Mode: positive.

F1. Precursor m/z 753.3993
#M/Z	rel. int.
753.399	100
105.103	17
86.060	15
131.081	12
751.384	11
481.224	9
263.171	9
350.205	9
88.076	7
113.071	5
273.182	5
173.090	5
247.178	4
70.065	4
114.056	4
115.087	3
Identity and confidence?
By mass alone: 115.087 C5H11N2O+, 114.056 C5H8NO2+, 113.071 C5H9N2O+, 105.103 C4H13N2O+, 88.076 C4H10NO+, 86.060 C4H8NO+, 70.065 C4H8N+. It comes off at 3.4 min.

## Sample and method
Organism or sample type: Burkholderia cenocepacia
MS platform: impact II
Sample: method: positive mode, impact II; genotype: hmgA mutant (pyomelanin-producing); medium: M9 minimal medium; strain: K56-2
Title: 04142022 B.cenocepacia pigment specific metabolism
